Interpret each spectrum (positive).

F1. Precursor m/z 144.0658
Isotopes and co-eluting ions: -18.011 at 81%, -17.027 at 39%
52.963:48 58.066:92[C3H8N+ (loss of C3H2O3)] 84.044:81[C4H6NO+ (loss of C2H4O2)] 98.060:64[C5H8NO+ (loss of CH2O2)] 98.097:88 144.066:100[C6H10NO3+ (precursor)]
-> The ion is C6H10NO3+. (p = 1.00). Eluted at 1.7 min. Energy setting: 30.
Ranked candidates: 0.30 Glutamic acid gamma methyl ester, COC(=O)CCC(N)C(=O)O as [M+H-H2O]+; 0.06 Methyl L-pyroglutamate, COC(=O)C1CCC(O)=N1 as [M+H]+; 0.64 not listed

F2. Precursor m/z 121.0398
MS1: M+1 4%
66.034:3[C4H4N+ (loss of C2HNO)] 93.045:46[C5H5N2+ (loss of CO)] 111.055:1 121.040:100[C6H5N2O+ (precursor)]
-> The ion is C6H5N2O+. A better scan would help confirm this. (p = 0.98). Eluted at 1.7 min. Energy setting: 30.
Ranked candidates for C6H4N2O [M+H]+: 0.04 2-formylpyrrole-1-carbonitrile, N#Cn1cccc1C=O; 0.04 pyrrolo[1,2-a]imidazol-5-one, O=C1C=Cc2nccn21; 0.03 5-formyl-1H-pyrrole-2-carbonitrile, N#Cc1ccc(C=O)[nH]1; 0.89 not listed

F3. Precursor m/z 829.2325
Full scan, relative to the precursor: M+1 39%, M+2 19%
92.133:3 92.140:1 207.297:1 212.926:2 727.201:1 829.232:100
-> The ion is C38H46KO18+. This ion alone may not settle the call. Eluted at 1.7 min. Energy setting: 30.

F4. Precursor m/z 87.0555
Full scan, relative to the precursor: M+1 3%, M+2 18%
59.061:3[C2H7N2+ (loss of CO)] 70.029:2[C3H4NO+ (loss of NH3)] 87.055:100[C3H7N2O+ (precursor)]
-> C3H7N2O+; most likely C3H6N2O as [M+H]+. No structure assigned. (p = 0.99). Eluted at 1.7 min. Energy setting: 30.
Ranked candidates for C3H6N2O [M+H]+: 0.30 2-Imidazolidinone, O=C1NCCN1; 0.04 2-oxopropanimidamide, CC(=O)C(=N)N; 0.03 4,5-dihydro-1,3-oxazol-2-amine, NC1=NCCO1; 0.63 not listed

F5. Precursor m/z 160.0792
53.039:26[C4H5+] 61.011:15[C2H5S+ (loss of C5H9NO)] 65.006:18[CH5OS+ (loss of C6H9N)] 67.055:27[C5H7+ (loss of C2H7NOS)] 69.070:29[C5H9+ (loss of C2H5NOS)] 72.045:18[C3H6NO+ (loss of C4H8S)] 79.054:13[C6H7+ (loss of CH7NOS)] 87.056:13 95.049:100[C6H7O+ (loss of CH7NS)] 96.081:99[C6H10N+ (loss of CH4OS)] 100.076:11[C5H10NO+ (loss of C2H4S)] 105.045:38 115.058:20[C6H11S+ (loss of CH3NO)] 115.087:18 117.057:15 142.996:64 145.052:34 160.078:92[C7H14NOS+ (precursor)]
-> Tentatively 6-methylsulfinylhexanenitrile, C[S+]([O-])CCCCCC#N or a related isomer (C7H13NOS, [M+H]+). (p = 0.51) The spectrum may be mixed. Eluted at 1.8 min. Energy setting: 30.
Ranked candidates for C7H13NOS [M+H]+: 0.36 6-methylsulfinylhexanenitrile, C[S+]([O-])CCCCCC#N; 0.07 6-(methylthio)hexanenitrile oxide, CSCCCCCC#[N+][O-]; 0.57 not listed

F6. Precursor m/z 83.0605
55.055:1 56.050:6[C3H6N+ (loss of HCN)] 83.060:100[C4H7N2+ (precursor)]
-> C4H7N2+; most likely C4H6N2 as [M+H]+. No structure assigned. A better scan would help confirm this. (p = 0.82). Eluted at 1.8 min. Energy setting: 30.
Ranked candidates for C4H6N2 [M+H]+: 0.31 Fomepizole, Cc1cn[nH]c1; 0.04 4-methylimidazole, Cc1cnc[nH]1; 0.04 1-Methylimidazole, Cn1ccnc1; 0.61 not listed

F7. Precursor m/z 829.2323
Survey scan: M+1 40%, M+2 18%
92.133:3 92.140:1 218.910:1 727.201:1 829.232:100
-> The ion is C38H46KO18+. This ion alone may not settle the call. Eluted at 1.8 min. Energy setting: 30.

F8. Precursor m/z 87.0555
59.061:2[C2H7N2+ (loss of CO)] 70.029:2[C3H4NO+ (loss of NH3)] 87.055:100[C3H7N2O+ (precursor)]
-> C3H7N2O+; most likely C3H6N2O as [M+H]+. No structure assigned. (p = 0.99). Eluted at 1.8 min. Energy setting: 30.
Ranked candidates for C3H6N2O [M+H]+: 0.30 2-Imidazolidinone, O=C1NCCN1; 0.04 2-oxopropanimidamide, CC(=O)C(=N)N; 0.03 4,5-dihydro-1,3-oxazol-2-amine, NC1=NCCO1; 0.63 not listed

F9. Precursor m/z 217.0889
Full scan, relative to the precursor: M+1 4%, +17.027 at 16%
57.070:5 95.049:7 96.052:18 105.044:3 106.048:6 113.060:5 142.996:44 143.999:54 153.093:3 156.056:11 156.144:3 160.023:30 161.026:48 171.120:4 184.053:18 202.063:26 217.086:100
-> Likely magnesium adduct ion: MgC4H16N3O4Na+. (p = 0.55). Eluted at 1.8 min. Energy setting: 30.

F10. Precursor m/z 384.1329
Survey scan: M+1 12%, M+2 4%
85.029:4[C4H5O2+] 86.097:3 97.029:2 111.044:2 116.070:2 125.023:22[C6H5O3+] 139.039:100[C7H7O3+] 145.050:2 173.027:23[C7H9O3S+] 187.043:68[C8H11O3S+] 205.053:20[C8H13O4S+] 208.068:2 218.007:1 218.027:2
-> C14H26NO9S+; most likely C14H22O9S as [M+NH4]+. No structure assigned. (p = 0.84). Eluted at 1.8 min. Energy setting: 30.

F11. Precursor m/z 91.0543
65.039:17[C5H5+ (loss of C2H2)] 82.719:1 91.054:100[C7H7+ (precursor)]
-> The ion is C7H7+. A better scan would help confirm this. (p = 0.93). Eluted at 1.9 min. Energy setting: 30.

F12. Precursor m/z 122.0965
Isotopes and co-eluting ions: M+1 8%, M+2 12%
79.054:1[C6H7+ (loss of C2H5N)] 81.070:1[C6H9+ (loss of C2H3N)] 122.097:100[C8H12N+ (precursor)]
-> The ion is C8H12N+. A better scan would help confirm this. (p = 0.98). Eluted at 1.9 min. Energy setting: 30.

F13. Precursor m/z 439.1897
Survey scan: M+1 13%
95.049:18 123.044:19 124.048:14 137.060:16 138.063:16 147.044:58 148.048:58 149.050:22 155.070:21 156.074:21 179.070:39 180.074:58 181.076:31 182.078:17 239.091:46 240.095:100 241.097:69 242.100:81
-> Low-mass fragments fit 155.070 C8H11O3+, 123.044 C7H7O2+, 95.049 C6H7O+. Eluted at 1.9 min. Energy setting: 30.

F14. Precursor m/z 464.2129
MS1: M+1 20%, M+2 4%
67.054:10[C5H7+] 93.070:3 95.049:11[C6H7O+] 109.101:2 119.049:3 123.044:23[C7H7O2+] 137.060:13[C8H9O2+] 147.044:32[C9H7O2+] 155.070:46[C8H11O3+] 171.218:2 179.070:33[C10H11O3+] 220.268:2 239.064:3 239.092:100[C12H15O5+] 257.101:5[C12H17O6+] 271.154:19[C14H23O5+] 328.679:2 464.212:27[C20H34NO11+ (precursor)]
-> Ion formula probably C20H34NO11+. (p = 0.50). Eluted at 2.0 min. Energy setting: 30.

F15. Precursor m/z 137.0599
53.039:3[C4H5+ (loss of C4H4O2)] 55.055:14[C4H7+ (loss of C4H2O2)] 67.054:15[C5H7+ (loss of C3H2O2)] 73.065:15 81.070:9[C6H9+ (loss of C2O2)] 91.054:45[C7H7+ (loss of CH2O2)] 93.070:40[C7H9+ (loss of CO2)] 95.049:17[C6H7O+ (loss of C2H2O)] 95.086:4 105.034:33[C7H5O+ (loss of CH4O)] 105.045:7 109.065:3[C7H9O+ (loss of CO)] 109.101:41 119.085:18 121.065:7 122.036:20[C7H6O2+•] 122.073:70 137.060:100[C8H9O2+ (precursor)]
-> C8H9O2+; most likely C8H8O2 as [M+H]+. No structure assigned. (p = 0.80) The spectrum may be mixed. Eluted at 2.0 min. Energy setting: 30.
Ranked candidates for C8H8O2 [M+H]+: 0.36 Methyl benzoate, COC(=O)c1ccccc1; 0.09 Phenylacetic acid, O=C(O)Cc1ccccc1; 0.55 not listed

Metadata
Organism: Arabidopsis thaliana
Acquired on: Thermo Q Exactive HF hybrid Orbitrap
Method: HILIC amide, positive mode
Material: plant tissue
Study: Arabidopsis Nit1 knockout metabolomics
